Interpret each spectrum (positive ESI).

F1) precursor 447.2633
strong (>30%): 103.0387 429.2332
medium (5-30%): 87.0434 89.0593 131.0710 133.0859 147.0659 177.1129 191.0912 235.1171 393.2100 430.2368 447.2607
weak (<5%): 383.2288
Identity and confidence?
Low-mass fragments fit 133.0859 C6H13O3+, 103.0387 C4H7O3+, 89.0593 C4H9O2+. Commonly read as 133.0859 (polyethylene glycol unit), 89.0593 (polyethylene glycol unit), though other structures fit. RT 2.6 min.

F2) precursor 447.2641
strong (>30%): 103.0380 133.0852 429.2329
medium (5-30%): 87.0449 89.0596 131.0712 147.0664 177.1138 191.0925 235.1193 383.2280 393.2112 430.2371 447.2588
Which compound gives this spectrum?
Low-mass fragments fit 147.0664 C7H7N4+, 89.0596 C4H9O2+. Commonly read as 89.0596 (polyethylene glycol unit), though other structures fit. RT 2.6 min.

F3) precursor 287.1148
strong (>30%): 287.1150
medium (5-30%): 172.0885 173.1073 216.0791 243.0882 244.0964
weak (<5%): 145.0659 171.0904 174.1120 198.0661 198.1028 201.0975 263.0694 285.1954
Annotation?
Likely formula C14H14N4O3 ([M+H]+, ion C14H15N4O3+). Likely class: Pteridines and derivatives. RT 2.6 min.
Structure candidates for C14H14N4O3 [M+H]+, most likely first: 10-(2-hydroxyethyl)-7,8-dimethylbenzo[g]pteridine-2,4-dione, Cc1cc2nc3c(=O)[nH]c(=O)nc-3n(CCO)c2cc1C (48%); 10-(methoxymethyl)-7,8-dimethylbenzo[g]pteridine-2,4-dione, COCn1c2nc(=O)[nH]c(=O)c-2nc2cc(C)c(C)cc21 (4%); not listed (48%)

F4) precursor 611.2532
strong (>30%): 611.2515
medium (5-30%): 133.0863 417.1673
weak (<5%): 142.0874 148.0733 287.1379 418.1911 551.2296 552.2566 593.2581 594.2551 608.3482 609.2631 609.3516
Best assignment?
Mass differences fit C2H4O2 to 551.2296. Low-mass fragments fit 133.0863 C6H13O3+. Commonly read as 133.0863 (polyethylene glycol unit), though other structures fit. RT 2.7 min.

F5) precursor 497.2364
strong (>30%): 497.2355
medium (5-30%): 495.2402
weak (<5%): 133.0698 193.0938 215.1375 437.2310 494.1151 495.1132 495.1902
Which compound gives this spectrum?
Best ion formula, uncertain: C20H42KO11+. Another ion of the same compound would help confirm this. RT 2.7 min.

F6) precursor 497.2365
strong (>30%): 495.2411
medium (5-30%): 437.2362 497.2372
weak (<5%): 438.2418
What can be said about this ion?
Best ion formula, uncertain: C20H42KO11+. Another ion of the same compound would help confirm this. Much of the strong signal is not assigned to this ion. RT 2.7 min.

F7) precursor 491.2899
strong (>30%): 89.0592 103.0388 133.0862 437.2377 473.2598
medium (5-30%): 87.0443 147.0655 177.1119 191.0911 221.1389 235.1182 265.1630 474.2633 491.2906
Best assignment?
Low-mass fragments fit 133.0862 C6H13O3+, 103.0388 C4H7O3+, 89.0592 C4H9O2+. Commonly read as 133.0862 (polyethylene glycol unit), 89.0592 (polyethylene glycol unit), though other structures fit. RT 2.7 min.

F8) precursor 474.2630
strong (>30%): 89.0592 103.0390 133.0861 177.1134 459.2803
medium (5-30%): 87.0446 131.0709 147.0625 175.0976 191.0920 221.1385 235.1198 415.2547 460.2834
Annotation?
Low-mass fragments fit 133.0861 C6H13O3+, 103.0390 C4H7O3+, 89.0592 C4H9O2+. Commonly read as 133.0861 (polyethylene glycol unit), 89.0592 (polyethylene glycol unit), though other structures fit. RT 2.7 min.

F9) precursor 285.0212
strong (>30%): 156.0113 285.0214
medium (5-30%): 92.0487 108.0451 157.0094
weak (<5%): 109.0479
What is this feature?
Likely Sulfachloropyridazine, Nc1ccc(S(=O)(=O)Nc2ccc(Cl)nn2)cc1 (C10H9ClN4O2S, [M+H]+). Likely class: Benzene and substituted derivatives. RT 2.8 min.
Structure candidates for C10H9ClN4O2S [M+H]+, most likely first: Sulfachloropyridazine, Nc1ccc(S(=O)(=O)Nc2ccc(Cl)nn2)cc1 (90%); Sulfaclozine, Nc1ccc(S(=O)(=O)Nc2cncc(Cl)n2)cc1 (4%); not listed (6%)

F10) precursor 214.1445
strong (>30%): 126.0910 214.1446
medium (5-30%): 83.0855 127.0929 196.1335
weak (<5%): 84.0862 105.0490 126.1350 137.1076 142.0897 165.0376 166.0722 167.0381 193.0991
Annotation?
Likely formula C11H19NO3 ([M+H]+, ion C11H20NO3+). This scan alone may not settle the call. RT 2.8 min.

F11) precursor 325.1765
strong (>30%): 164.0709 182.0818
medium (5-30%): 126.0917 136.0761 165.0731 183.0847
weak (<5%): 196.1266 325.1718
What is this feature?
Ion formula C16H25N2O5+; adduct and structure open. This scan alone may not settle the call. RT 2.8 min.

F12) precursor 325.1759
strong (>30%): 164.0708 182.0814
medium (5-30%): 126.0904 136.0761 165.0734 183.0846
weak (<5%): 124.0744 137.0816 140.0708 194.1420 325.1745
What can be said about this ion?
Ion formula C16H25N2O5+; adduct and structure open. This scan alone may not settle the call. RT 2.8 min.

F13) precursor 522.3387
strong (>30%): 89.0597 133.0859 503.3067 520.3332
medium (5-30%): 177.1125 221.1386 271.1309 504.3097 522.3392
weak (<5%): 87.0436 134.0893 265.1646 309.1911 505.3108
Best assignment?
Low-mass fragments fit 133.0859 C6H13O3+, 89.0597 C4H9O2+. Commonly read as 133.0859 (polyethylene glycol unit), 89.0597 (polyethylene glycol unit), though other structures fit. RT 2.8 min.

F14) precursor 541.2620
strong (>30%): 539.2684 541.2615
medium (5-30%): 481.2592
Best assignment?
Best ion formula, uncertain: C22H46KO12+. Another ion of the same compound would help confirm this. RT 2.8 min.

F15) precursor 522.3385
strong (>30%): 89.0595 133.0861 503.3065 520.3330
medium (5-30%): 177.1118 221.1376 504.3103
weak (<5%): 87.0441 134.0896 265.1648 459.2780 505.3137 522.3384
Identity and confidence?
Low-mass fragments fit 133.0861 C6H13O3+, 89.0595 C4H9O2+. Commonly read as 133.0861 (polyethylene glycol unit), 89.0595 (polyethylene glycol unit), though other structures fit. RT 2.8 min.

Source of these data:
Source: Homo sapiens
MS platform: maXis
Study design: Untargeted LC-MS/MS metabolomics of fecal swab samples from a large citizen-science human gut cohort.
Clinical group: healthy
Material: feces
Extract: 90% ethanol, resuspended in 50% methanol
Dataset: AmericanGut3K dataset
